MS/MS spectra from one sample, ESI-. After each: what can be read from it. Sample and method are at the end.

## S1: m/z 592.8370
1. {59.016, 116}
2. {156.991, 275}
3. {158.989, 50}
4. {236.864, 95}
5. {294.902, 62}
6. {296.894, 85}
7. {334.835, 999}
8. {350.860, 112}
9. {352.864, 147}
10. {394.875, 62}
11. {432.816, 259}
Likely inorganic or metal-containing ion. Confidence 0.80. RT 299 s.

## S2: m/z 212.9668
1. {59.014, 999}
Candidate ion formulas, none certain: C8H5O3S2- (score 0.33, explains 41%). RT 303 s.

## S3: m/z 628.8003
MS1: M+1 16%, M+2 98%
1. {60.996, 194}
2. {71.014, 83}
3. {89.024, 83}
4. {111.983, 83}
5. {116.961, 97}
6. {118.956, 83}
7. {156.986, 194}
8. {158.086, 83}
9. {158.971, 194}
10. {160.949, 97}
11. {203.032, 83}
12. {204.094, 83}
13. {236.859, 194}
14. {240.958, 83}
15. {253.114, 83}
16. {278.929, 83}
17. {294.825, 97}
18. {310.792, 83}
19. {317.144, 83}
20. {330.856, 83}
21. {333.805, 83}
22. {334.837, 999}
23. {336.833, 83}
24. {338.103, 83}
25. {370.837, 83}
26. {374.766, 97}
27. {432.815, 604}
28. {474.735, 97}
By mass alone: 89.024 C3H5O3-, 71.014 C3H3O2-. RT 298 s.

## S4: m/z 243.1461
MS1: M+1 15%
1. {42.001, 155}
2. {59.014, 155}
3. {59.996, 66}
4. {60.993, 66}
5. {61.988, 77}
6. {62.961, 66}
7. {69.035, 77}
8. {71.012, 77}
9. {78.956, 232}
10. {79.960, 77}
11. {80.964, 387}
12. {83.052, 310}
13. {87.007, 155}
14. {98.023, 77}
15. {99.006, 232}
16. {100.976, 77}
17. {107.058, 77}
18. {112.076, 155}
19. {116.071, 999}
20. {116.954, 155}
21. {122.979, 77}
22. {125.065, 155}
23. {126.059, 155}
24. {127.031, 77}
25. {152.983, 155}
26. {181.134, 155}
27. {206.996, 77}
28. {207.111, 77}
Unknown. RT 310 s.

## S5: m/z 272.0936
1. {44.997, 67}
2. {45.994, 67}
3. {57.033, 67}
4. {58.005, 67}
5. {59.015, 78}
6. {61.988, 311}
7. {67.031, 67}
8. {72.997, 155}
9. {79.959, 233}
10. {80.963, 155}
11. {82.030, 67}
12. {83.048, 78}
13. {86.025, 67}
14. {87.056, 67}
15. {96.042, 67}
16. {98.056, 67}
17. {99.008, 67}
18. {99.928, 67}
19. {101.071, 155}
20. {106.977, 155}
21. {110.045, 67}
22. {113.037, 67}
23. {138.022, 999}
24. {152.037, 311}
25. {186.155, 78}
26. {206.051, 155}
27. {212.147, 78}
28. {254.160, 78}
By mass alone: 87.056 C3H7N2O-, 86.025 C3H4NO2-, 67.031 C3H3N2-, 59.015 C2H3O2-. Candidate ion formulas, none certain: C12H18NO4S- (score 0.10, explains 50%). RT 309 s.

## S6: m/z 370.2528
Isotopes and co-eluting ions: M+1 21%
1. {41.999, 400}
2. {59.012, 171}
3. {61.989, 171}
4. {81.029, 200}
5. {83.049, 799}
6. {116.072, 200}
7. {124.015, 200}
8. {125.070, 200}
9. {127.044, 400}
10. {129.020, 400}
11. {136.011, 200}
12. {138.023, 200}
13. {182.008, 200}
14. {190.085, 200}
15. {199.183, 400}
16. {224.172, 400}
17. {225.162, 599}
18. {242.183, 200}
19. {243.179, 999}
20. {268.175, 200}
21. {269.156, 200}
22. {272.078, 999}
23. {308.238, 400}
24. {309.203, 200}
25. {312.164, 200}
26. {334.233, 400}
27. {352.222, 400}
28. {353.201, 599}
Neutral losses: 2 H2O to 334.233. By mass alone: 116.072 C5H10NO2-. RT 308 s.

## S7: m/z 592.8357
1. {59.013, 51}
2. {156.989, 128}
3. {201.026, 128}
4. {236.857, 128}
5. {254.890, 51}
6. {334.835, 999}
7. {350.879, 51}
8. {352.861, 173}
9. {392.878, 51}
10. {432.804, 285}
Likely inorganic or metal-containing ion. A better scan would help confirm this. Confidence 0.78. RT 303 s.

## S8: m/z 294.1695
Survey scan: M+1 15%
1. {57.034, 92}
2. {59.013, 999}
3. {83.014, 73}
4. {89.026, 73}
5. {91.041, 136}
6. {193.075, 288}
By mass alone: 91.041 C3H7O3-, 57.034 C3H5O-. RT 309 s.

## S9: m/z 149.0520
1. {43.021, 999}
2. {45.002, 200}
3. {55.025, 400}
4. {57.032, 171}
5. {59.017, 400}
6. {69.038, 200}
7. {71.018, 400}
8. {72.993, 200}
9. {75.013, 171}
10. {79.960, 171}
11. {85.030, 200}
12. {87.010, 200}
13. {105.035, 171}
No annotation. RT 304 s.

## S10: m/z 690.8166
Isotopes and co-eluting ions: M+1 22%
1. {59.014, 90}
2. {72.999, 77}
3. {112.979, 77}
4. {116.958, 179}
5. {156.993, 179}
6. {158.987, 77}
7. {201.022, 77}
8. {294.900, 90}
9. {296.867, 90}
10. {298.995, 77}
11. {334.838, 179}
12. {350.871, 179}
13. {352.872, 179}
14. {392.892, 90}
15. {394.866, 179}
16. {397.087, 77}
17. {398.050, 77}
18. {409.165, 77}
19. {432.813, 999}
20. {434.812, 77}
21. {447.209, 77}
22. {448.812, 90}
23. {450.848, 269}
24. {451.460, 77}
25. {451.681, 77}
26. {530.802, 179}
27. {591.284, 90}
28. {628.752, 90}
Likely inorganic or metal-containing ion. A better scan would help confirm this. Confidence 0.78. RT 304 s.

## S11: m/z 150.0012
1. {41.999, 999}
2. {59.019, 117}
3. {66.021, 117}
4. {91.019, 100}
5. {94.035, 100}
Candidate ion formulas, none certain: C7H4NOS- (score 0.71, explains 57%). Top candidate: [M-H]- of C7H5NOS. RT 307 s.

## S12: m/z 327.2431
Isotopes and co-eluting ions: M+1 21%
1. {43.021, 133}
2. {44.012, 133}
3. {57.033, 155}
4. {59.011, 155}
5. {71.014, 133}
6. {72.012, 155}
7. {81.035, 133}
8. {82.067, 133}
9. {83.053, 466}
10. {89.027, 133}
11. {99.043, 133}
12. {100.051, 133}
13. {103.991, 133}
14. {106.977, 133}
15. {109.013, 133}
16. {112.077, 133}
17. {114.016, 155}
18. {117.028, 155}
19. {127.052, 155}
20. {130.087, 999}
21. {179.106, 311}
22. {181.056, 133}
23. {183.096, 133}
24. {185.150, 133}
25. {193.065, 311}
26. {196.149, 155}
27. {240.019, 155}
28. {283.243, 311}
By mass alone: 82.067 C5H8N-, 71.014 C3H3O2-. RT 309 s.

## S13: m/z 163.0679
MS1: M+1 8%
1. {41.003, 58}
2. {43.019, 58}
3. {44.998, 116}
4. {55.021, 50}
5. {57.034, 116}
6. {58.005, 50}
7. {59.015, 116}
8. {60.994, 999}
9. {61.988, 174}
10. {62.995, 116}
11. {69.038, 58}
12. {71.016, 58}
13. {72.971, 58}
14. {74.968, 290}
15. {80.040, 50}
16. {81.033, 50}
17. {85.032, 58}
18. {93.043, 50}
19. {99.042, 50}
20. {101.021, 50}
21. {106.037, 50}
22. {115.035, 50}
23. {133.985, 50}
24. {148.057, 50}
No annotation. RT 304 s.

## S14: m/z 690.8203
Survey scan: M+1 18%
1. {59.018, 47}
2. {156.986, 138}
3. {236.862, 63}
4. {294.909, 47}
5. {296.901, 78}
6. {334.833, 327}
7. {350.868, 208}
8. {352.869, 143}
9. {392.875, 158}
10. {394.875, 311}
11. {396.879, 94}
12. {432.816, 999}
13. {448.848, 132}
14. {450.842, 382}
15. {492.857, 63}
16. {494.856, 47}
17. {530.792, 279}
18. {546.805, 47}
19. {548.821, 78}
Likely inorganic or metal-containing ion. Confidence 0.80. RT 300 s.

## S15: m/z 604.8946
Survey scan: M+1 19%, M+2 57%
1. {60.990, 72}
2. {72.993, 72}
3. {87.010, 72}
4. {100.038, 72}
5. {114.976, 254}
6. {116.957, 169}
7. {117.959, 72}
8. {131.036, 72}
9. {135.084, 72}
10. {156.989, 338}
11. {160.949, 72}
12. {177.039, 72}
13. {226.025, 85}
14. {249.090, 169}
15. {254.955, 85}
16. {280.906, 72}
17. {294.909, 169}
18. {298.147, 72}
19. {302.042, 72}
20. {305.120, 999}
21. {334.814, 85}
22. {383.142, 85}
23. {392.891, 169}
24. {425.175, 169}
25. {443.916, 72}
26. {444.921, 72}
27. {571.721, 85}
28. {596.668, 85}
By mass alone: 87.010 C3H3O3-, 72.993 C2HO3-. RT 298 s.

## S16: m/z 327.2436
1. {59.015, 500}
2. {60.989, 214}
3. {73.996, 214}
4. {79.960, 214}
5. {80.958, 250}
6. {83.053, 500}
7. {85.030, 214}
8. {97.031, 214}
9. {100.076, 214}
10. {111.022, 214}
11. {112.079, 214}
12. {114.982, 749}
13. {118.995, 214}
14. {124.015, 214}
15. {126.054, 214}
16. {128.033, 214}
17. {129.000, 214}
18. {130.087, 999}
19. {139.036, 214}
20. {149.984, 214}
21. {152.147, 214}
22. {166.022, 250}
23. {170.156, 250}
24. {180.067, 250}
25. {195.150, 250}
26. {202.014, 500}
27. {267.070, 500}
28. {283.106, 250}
By mass alone: 152.147 C10H18N-, 85.030 C4H5O2-, 59.015 C2H3O2-. RT 305 s.

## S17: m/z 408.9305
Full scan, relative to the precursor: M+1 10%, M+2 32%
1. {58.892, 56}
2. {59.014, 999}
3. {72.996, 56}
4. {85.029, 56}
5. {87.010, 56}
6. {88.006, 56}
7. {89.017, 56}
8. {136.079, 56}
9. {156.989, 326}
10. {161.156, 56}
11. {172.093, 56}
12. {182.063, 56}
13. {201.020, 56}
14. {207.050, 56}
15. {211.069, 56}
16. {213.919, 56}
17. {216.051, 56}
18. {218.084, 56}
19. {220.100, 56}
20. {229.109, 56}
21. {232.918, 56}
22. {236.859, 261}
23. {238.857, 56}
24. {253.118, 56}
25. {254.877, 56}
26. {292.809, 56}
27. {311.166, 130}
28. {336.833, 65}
By mass alone: 161.156 C9H21O2-, 87.010 C3H3O3-, 59.014 C2H3O2-. RT 298 s.

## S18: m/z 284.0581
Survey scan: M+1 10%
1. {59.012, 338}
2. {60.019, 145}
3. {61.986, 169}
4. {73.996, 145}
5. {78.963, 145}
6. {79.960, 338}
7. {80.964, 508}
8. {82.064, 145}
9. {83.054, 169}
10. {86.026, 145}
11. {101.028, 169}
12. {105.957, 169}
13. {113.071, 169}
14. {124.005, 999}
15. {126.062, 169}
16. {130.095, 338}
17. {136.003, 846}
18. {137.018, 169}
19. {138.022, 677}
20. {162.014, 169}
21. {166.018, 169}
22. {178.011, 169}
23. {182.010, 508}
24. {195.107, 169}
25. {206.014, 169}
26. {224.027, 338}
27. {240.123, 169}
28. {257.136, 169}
Neutral losses: C6H6 to 206.014. By mass alone: 86.026 C3H4NO2-. RT 308 s.

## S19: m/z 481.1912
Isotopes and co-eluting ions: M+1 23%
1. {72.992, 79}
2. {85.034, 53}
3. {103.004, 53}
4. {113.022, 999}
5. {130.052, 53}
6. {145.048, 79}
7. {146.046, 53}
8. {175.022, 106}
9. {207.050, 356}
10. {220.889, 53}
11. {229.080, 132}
By mass alone: 103.004 C3H3O4-, 72.992 C2HO3-. RT 308 s.

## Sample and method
Organism or sample type: Haliotis discus hannai
Acquired on: ABI Sciex 5600 TripleTOF
Treatment: 31 °C acute heat for 3 hours
Material: hepatopancreas
Method: negative ion mode, HILIC
Acclimation: 30 °C for 62 days
Sample metadata: heat exposure: group H exposure to 31°C for 3hours; chromatography: HILIC; Acquity UPLC BEH Amide (100 x 2.1mm, 1.7µm)
Title: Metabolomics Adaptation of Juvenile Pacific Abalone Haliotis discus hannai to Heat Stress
